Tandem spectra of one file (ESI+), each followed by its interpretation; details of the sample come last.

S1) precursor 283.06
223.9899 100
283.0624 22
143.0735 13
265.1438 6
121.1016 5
Reads as metal adduct ion. Eluted at 322 s.

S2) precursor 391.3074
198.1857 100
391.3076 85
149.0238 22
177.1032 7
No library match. No confident formula. Eluted at 420 s.

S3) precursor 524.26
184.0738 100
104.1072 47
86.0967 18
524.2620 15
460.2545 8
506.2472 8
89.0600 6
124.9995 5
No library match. No confident formula. Low-mass fragments fit 104.1072 C5H14NO+, 89.0600 C4H9O2+, 86.0967 C5H12N+. Often a marker: 104.1072 (choline); isomers are possible. Eluted at 341 s.

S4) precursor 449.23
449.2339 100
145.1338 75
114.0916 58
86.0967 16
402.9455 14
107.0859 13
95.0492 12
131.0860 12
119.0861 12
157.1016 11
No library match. No confident formula. Low-mass fragments fit 157.1016 C12H13+, 145.1338 C7H17N2O+, 131.0860 C10H11+, 119.0861 C9H11+, 114.0916 C6H12NO+, 107.0859 C8H11+, 95.0492 C6H7O+, 86.0967 C5H12N+. Often a marker: 86.0967 (leucine or isoleucine immonium); isomers are possible. Eluted at 371 s.

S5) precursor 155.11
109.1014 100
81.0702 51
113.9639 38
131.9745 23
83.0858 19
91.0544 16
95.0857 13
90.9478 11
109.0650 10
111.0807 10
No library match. No confident formula. Eluted at 346 s.

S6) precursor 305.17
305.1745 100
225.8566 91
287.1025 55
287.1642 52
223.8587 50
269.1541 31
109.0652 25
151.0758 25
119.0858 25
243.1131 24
Probably not a sample metabolite as such: calcium adduct ion, CaC13H31NO2S+. Eluted at 370 s.

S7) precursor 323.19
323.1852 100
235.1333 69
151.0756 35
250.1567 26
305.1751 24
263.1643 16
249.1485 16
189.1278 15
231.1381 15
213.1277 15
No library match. No confident formula. Eluted at 374 s.

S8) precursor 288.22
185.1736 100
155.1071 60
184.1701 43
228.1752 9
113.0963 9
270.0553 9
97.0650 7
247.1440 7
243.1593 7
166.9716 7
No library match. No confident formula. Eluted at 329 s.

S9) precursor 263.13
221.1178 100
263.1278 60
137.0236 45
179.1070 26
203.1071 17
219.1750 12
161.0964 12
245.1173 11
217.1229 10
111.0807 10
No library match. No confident formula. Low-mass fragments fit 111.0807 C7H11O+. Eluted at 427 s.

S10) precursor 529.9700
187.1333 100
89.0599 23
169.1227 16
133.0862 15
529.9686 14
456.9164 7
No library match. No confident formula. Low-mass fragments fit 169.1227 C10H17O2+, 133.0862 C6H13O3+, 89.0599 C4H9O2+. Often a marker: 89.0599 (polyethylene glycol unit); isomers are possible. Eluted at 369 s.

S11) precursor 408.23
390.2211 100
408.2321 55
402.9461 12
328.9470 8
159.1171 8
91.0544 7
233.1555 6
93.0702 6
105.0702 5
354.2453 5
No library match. No confident formula. Low-mass fragments fit 159.1171 C12H15+, 105.0702 C8H9+, 93.0702 C7H9+, 91.0544 C7H7+. Eluted at 365 s.

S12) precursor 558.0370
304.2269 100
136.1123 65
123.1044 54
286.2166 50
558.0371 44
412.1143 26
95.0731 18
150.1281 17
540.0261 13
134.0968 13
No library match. No confident formula. Low-mass fragments fit 150.1281 C10H16N+, 136.1123 C9H14N+, 134.0968 C9H12N+. Eluted at 406 s.

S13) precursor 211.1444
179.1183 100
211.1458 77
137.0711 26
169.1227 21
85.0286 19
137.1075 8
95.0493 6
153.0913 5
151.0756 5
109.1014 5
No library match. No confident formula. Low-mass fragments fit 169.1227 C10H17O2+, 153.0913 C9H13O2+, 137.1075 C8H13N2+, 137.0711 C7H9N2O+, 95.0493 C6H7O+, 85.0286 C4H5O2+. Eluted at 331 s.

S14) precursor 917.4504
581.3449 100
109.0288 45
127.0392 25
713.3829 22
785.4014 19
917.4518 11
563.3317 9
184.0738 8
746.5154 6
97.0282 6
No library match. No confident formula. Low-mass fragments fit 127.0392 C6H7O3+, 109.0288 C6H5O2+, 97.0282 C5H5O2+. Eluted at 407 s.

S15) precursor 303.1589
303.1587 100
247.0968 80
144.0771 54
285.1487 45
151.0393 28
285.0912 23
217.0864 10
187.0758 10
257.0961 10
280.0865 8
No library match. No confident formula. Low-mass fragments fit 144.0771 C5H10N3O2+. Eluted at 337 s.

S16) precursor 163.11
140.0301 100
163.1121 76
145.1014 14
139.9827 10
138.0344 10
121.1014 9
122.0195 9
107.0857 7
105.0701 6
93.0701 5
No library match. No confident formula. Low-mass fragments fit 121.1014 C9H13+, 107.0857 C8H11+, 105.0701 C8H9+, 93.0701 C7H9+. Eluted at 362 s.

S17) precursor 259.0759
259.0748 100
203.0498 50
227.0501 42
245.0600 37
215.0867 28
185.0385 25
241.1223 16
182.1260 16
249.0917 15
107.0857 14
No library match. No confident formula. Low-mass fragments fit 107.0857 C8H11+. Eluted at 364 s.

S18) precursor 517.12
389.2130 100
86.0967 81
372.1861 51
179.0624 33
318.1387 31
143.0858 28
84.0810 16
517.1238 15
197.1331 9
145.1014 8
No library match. No confident formula. Low-mass fragments fit 145.1014 C11H13+, 143.0858 C11H11+, 86.0967 C5H12N+, 84.0810 C5H10N+. Often a marker: 86.0967 (leucine or isoleucine immonium), 84.0810 (lysine or pipecolate immonium); isomers are possible. Eluted at 399 s.

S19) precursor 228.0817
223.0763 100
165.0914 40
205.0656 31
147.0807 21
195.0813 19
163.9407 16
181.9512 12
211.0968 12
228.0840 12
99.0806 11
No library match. No confident formula. Low-mass fragments fit 165.0914 C10H13O2+, 99.0806 C6H11O+. Eluted at 371 s.

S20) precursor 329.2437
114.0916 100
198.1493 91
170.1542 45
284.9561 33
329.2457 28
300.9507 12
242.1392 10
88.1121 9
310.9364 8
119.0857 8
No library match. No confident formula. Low-mass fragments fit 170.1542 C10H20NO+, 119.0857 C9H11+, 114.0916 C6H12NO+, 88.1121 C5H14N+. Eluted at 365 s.

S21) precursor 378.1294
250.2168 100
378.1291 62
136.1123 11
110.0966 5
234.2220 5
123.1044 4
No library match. No confident formula. Low-mass fragments fit 136.1123 C9H14N+, 110.0966 C7H12N+. Eluted at 411 s.

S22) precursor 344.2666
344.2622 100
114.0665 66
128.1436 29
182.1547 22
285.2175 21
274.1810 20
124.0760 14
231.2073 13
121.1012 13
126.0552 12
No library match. No confident formula. Low-mass fragments fit 128.1436 C8H18N+, 126.0552 C6H8NO2+, 124.0760 C7H10NO+, 121.1012 C9H13+, 114.0665 C4H8N3O+. Eluted at 327 s.

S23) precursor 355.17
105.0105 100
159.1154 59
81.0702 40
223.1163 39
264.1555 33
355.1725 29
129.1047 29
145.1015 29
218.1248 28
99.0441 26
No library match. No confident formula. Low-mass fragments fit 145.1015 C11H13+, 99.0441 C5H7O2+, 81.0702 C6H9+. Eluted at 328 s.

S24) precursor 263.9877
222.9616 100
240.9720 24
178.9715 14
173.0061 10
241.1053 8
Reads as inorganic or metal-containing ion. Eluted at 349 s.

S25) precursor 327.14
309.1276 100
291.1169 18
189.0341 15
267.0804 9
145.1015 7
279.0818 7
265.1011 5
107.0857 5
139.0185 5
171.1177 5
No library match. No confident formula. Low-mass fragments fit 145.1015 C11H13+, 107.0857 C8H11+. Eluted at 433 s.

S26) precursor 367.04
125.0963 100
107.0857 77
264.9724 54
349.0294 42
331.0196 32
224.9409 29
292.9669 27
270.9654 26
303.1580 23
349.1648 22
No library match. No confident formula. Low-mass fragments fit 125.0963 C8H13O+, 107.0857 C8H11+. Eluted at 394 s.

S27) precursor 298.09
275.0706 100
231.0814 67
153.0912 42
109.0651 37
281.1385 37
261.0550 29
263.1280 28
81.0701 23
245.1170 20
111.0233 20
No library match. No confident formula. Low-mass fragments fit 109.0651 C7H9O+, 81.0701 C6H9+. Eluted at 346 s.

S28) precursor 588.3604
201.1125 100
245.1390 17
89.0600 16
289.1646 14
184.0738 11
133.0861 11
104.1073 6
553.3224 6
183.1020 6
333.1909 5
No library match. No confident formula. Low-mass fragments fit 133.0861 C6H13O3+, 104.1073 C5H14NO+, 89.0600 C4H9O2+. Often a marker: 89.0600 (polyethylene glycol unit); isomers are possible. Eluted at 372 s.

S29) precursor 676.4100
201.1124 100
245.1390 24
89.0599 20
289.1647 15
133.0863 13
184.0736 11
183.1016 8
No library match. No confident formula. Low-mass fragments fit 133.0863 C6H13O3+, 89.0599 C4H9O2+. Often a marker: 89.0599 (polyethylene glycol unit); isomers are possible. Eluted at 383 s.

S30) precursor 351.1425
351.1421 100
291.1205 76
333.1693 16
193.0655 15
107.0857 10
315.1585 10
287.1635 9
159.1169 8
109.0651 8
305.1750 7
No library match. No confident formula. Low-mass fragments fit 159.1169 C12H15+, 109.0651 C7H9O+, 107.0857 C8H11+. Eluted at 399 s.

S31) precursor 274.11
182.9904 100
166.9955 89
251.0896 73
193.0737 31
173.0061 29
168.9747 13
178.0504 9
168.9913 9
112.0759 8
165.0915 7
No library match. No confident formula. Low-mass fragments fit 165.0915 C10H13O2+, 112.0759 C6H10NO+. Eluted at 351 s.

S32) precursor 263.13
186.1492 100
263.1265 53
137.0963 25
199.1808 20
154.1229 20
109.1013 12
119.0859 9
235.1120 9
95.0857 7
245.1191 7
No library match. No confident formula. Low-mass fragments fit 137.0963 C9H13O+, 119.0859 C9H11+, 109.1013 C8H13+, 95.0857 C7H11+. Eluted at 345 s.

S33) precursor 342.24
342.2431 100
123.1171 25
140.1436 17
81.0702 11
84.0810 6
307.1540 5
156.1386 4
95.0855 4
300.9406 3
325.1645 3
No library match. No confident formula. Low-mass fragments fit 156.1386 C9H18NO+, 140.1436 C9H18N+, 123.1171 C9H15+, 95.0855 C7H11+, 84.0810 C5H10N+, 81.0702 C6H9+. Often a marker: 84.0810 (lysine or pipecolate immonium); isomers are possible. Eluted at 359 s.

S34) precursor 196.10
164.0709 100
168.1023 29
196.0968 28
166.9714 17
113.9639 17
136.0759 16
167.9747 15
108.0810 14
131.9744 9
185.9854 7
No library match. No confident formula. Eluted at 319 s.

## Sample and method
Study organism: Pseudonitzschia
MS platform: Q-Exactive
Preparation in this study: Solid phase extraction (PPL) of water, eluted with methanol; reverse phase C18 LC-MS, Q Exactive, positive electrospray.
Run details: extract: unfiltered; material: coastal seawater dissolved organic matter; setting: coastal seawater site
Project: Pseudonitzschia Metabolomes
